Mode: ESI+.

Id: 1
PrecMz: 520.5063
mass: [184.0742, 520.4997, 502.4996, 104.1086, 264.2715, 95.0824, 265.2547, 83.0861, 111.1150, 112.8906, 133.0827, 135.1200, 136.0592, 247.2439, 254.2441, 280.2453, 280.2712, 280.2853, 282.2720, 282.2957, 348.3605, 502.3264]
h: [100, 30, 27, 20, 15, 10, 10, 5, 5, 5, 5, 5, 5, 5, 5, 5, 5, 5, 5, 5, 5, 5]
Candidate ion formulas, none certain: C34H66NO2+ (score 0.85, explains 32%). If C34H66NO2+: fragments: 502.4996 C34H64NO+, 348.3605 C24H46N+, 83.0861 C6H11+. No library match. The spectrum may be mixed. Elutes at 2.9 min.

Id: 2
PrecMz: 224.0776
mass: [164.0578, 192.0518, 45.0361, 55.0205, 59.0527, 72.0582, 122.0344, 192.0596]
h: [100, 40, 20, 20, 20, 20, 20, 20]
Losses from the precursor: CH4O to 192.0518, C2H4O2 to 164.0578. Peaks explained: 192.0518 C7H6N5O2+, 122.0344 C5H4N3O+. Ion formula probably C8H10N5O3+. Elutes at 2.9 min.

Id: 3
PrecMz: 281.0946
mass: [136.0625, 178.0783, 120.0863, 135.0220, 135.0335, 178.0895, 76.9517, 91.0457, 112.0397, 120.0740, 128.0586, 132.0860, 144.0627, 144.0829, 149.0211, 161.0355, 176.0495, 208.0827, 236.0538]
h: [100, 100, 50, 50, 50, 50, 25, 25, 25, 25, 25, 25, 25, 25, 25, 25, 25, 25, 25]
Fragments with one fitting formula: 112.0397 C5H6NO2+. Candidate ion formulas, none certain: C13H17N2O3S+ (score 0.31, explains 58%). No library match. Elutes at 2.9 min.

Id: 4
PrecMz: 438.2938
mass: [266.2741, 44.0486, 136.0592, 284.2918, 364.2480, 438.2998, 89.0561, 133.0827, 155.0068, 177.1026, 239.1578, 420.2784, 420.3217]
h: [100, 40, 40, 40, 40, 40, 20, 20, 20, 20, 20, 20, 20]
Ion formula probably C21H45NO6P+. A better scan would help confirm this. Elutes at 2.9 min.

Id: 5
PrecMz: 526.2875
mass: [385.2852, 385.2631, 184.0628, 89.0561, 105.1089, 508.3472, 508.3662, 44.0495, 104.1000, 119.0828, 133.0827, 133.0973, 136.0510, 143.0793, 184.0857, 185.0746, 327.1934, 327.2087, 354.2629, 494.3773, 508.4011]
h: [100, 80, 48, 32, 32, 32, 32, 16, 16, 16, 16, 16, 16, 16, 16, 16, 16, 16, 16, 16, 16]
Ion formula probably C27H45NO7P+. A better scan would help confirm this. The spectrum may be mixed. Elutes at 2.9 min.

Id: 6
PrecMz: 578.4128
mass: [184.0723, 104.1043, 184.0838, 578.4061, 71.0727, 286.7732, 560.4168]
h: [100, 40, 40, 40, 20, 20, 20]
Tentatively the lipid LPC 22:1 (C30H60NO7P, [M+H]+). The spectrum may be mixed. Elutes at 2.9 min.

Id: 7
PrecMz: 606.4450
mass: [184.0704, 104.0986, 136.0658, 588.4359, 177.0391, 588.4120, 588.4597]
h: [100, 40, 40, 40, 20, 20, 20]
Losses from the precursor: H2O to 588.4359. Ion formula probably C32H65NO7P+. The spectrum may be mixed. Elutes at 2.9 min.

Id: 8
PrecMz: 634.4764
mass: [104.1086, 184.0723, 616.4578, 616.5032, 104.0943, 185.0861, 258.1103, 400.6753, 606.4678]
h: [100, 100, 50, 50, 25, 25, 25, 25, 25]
The ion is C34H69NO7P+. A better scan would help confirm this. Elutes at 2.9 min.

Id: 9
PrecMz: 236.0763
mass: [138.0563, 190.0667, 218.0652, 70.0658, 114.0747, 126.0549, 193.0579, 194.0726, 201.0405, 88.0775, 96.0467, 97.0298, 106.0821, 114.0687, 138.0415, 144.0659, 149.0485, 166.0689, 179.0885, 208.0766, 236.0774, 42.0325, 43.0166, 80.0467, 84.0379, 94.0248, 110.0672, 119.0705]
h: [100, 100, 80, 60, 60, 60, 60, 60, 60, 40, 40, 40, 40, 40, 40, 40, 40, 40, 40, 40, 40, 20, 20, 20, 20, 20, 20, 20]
Losses from the precursor: H2O to 218.0652, H2O + NH3 to 201.0405. Fragments with one fitting formula: 119.0705 C5H11O3+, 70.0658 C4H8N+, 43.0166 C2H3O+, 42.0325 C2H4N+. Often a marker: 70.0658 (proline immonium); isomers are possible. No confident formula. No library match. Elutes at 2.9 min.

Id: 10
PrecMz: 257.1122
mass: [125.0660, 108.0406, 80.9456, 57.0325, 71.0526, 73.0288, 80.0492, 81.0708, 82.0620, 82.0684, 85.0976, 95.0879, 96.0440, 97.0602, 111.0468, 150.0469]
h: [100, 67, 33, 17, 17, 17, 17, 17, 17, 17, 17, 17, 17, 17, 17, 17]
C11H17N2O5+; most likely C11H16N2O5 as [M+H]+. No structure assigned. Some main peaks are unassigned, so the spectrum may be mixed. Elutes at 2.9 min.

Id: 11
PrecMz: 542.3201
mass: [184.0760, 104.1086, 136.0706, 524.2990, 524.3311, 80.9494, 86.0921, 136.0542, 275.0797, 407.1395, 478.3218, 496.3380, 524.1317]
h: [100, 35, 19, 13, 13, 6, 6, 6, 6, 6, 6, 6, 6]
Probably LPC 20:5, C28H48NO7P, as [M+H]+. A better scan would help confirm this. Elutes at 3.0 min.

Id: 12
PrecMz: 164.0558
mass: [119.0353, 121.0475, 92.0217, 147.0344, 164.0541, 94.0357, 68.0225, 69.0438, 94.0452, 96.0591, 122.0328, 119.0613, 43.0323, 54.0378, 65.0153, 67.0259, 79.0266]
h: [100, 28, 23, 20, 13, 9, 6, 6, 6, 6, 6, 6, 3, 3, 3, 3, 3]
Losses from the precursor: CH3NO to 119.0353. Tentatively Pterin, Nc1nc(O)c2nccnc2n1 (C6H5N5O, [M+H]+). A better scan would help confirm this. Elutes at 3.0 min.
Chance of each structure for C6H5N5O [M+H]+: Pterin, Nc1nc(O)c2nccnc2n1 53%; something else 47%

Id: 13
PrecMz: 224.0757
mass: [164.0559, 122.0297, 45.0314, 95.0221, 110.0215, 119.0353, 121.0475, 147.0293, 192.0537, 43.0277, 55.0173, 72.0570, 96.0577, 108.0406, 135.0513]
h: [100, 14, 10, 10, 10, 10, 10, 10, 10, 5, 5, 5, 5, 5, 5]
Losses from the precursor: C2H4O2 to 164.0559. Ion formula probably C8H10N5O3+. A better scan would help confirm this. Elutes at 3.0 min.
Chance of each structure for C8H9N5O3 [M+H]+: 2-amino-6-(methoxymethyl)-3,8-dihydropteridine-4,7-dione, COCc1nc2c(=O)[nH]c(N)nc2[nH]c1=O 8%; methyl 2-(2-amino-6-oxo-1,7-dihydropurin-8-yl)acetate, COC(=O)Cc1nc2nc(N)[nH]c(=O)c2[nH]1 5%; something else 87%

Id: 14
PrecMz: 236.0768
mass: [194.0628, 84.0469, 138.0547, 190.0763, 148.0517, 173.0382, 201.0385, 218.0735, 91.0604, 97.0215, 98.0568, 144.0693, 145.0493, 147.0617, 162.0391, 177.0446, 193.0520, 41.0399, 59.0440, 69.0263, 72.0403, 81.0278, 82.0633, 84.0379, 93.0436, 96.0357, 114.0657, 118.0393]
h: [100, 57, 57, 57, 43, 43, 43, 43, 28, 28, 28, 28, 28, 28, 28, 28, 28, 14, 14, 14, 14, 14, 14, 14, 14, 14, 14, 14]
Losses from the precursor: H2O + NH3 to 201.0385. No confident formula. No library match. Elutes at 3.0 min.

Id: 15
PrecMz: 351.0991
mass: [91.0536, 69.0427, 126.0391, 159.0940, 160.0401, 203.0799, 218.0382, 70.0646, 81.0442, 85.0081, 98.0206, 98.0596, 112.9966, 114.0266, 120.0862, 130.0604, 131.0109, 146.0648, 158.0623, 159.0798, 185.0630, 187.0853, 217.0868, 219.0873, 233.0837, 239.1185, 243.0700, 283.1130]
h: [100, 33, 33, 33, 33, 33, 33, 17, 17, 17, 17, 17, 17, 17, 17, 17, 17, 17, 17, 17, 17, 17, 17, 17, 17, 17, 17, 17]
Ion formula probably C16H19N2O5S+. This spectrum alone may not be enough to confirm it. Elutes at 3.0 min.
Chance of each structure for C16H18N2O5S [M+H]+: Penicillin X, CC1(C)SC2C(NC(=O)Cc3ccc(O)cc3)C(=O)N2C1C(=O)O 24%; penicillin v, CC1(C)SC2C(NC(=O)COc3ccccc3)C(=O)N2C1C(=O)O 8%; CC1(C)SC2C(=O)C(NC(=O)Cc3ccc(O)cc3)N2C1C(=O)O 5%; CC1CSC2C(NC(=O)C(O)c3ccccc3)C(=O)N2C1C(=O)O 3%; CC1(C)SC2C(NC(=O)C(O)c3ccccc3)C(=O)N2C1C(=O)O 3%; something else 57%

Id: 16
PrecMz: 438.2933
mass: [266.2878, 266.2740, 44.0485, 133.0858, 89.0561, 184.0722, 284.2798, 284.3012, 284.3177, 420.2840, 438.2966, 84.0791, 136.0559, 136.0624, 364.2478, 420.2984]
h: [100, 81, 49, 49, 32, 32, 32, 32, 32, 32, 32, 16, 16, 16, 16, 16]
Losses from the precursor: H2O to 420.2840. The ion is C21H45NO6P+. A better scan would help confirm this. Elutes at 3.0 min.

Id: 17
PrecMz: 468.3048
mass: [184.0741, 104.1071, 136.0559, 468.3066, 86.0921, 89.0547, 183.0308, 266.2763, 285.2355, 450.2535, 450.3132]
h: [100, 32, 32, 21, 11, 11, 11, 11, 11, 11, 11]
The ion is C22H47NO7P+. Class: Glycerophospholipids. A better scan would help confirm this. The spectrum may be mixed. Elutes at 3.0 min.

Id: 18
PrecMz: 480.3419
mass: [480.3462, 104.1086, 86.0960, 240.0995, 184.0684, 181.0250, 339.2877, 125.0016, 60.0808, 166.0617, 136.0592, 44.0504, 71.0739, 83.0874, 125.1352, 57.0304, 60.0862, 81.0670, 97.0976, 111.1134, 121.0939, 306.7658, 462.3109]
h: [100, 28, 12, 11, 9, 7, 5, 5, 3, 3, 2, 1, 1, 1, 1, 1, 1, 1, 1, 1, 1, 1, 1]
Peaks explained: 181.0250 C5H10O5P+, 86.0960 C5H12N+. C24H51NO6P+; most likely C24H50NO6P as [M+H]+. No structure assigned. Class: Glycerophospholipids. Elutes at 3.0 min.

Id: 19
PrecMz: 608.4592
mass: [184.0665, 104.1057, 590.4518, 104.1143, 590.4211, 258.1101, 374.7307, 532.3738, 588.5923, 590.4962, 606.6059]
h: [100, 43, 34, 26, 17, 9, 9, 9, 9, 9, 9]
Losses from the precursor: H2O to 590.4518. Main product ions: 590.4518 C32H65NO6P+, 104.1057 C5H14NO+. Ion formula probably C32H67NO7P+. Elutes at 3.0 min.

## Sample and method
Species: Homo sapiens
Instrument: ABI Sciex 6600 TripleTOF
Study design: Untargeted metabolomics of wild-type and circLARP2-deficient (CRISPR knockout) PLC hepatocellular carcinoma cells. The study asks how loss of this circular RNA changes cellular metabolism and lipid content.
Material: Cultured cells
Genotype: circLARP2 knockout
Strain: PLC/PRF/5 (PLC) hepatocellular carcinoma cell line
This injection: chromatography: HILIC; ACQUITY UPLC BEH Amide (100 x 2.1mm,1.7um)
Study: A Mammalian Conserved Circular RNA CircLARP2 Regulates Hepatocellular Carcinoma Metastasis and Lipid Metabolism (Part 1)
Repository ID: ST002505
